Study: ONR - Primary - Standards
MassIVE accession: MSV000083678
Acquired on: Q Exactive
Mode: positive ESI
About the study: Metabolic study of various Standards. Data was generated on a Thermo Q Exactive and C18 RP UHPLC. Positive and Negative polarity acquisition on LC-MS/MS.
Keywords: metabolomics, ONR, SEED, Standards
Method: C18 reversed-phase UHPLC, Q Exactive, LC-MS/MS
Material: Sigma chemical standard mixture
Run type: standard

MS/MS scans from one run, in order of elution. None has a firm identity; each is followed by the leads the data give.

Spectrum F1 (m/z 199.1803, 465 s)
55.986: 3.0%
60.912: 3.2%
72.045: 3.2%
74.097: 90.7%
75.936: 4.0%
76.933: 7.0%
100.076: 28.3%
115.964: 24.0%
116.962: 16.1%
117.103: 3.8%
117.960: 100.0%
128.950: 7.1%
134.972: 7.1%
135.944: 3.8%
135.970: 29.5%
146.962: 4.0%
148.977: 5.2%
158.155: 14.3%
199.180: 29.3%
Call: Likely formula C11H22N2O ([M+H]+, ion C11H23N2O+).

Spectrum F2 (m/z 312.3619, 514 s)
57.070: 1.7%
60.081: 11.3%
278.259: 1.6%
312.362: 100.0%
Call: Tentative composition C21H46N+. (p = 0.51).
Peak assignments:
  57.070 C4H9+
  60.081 C3H10N+
  312.362 C21H46N+ (precursor)
Possible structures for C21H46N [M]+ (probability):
  trimethyl(octadecyl)azanium, CCCCCCCCCCCCCCCCCC[N+](C)(C)C, p=0.30
  other, p=0.70

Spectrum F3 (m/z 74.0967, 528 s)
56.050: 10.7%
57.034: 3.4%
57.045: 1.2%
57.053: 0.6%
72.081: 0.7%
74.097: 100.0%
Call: Tentative composition C4H12N+.

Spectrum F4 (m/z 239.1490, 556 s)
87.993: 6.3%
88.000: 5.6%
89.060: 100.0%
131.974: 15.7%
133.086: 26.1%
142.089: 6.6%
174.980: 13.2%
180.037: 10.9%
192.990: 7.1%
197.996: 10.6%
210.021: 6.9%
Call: [M+H]+ of C10H22O6, probably pentaethylene glycol, OCCOCCOCCOCCOCCO. (p = 0.76).
Peak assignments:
  89.060 C4H9O2+ (*CCOCCO)
  133.086 C6H13O3+ (*CCOCCOCCO)
Possible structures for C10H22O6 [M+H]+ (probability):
  pentaethylene glycol, OCCOCCOCCOCCOCCO, p=0.76
  other, p=0.24

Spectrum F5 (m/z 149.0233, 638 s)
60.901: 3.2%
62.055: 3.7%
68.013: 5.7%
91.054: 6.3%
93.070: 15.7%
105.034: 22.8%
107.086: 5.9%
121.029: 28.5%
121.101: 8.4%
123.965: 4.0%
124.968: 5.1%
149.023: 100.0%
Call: The ion is C8H5O3+.

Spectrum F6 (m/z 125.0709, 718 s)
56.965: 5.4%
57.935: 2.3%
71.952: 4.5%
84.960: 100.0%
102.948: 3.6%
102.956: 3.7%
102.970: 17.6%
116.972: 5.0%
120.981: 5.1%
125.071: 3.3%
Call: Tentative composition C6H9N2O+. Another ion of the same compound would help confirm this. Much of the strong signal is not assigned to this ion.
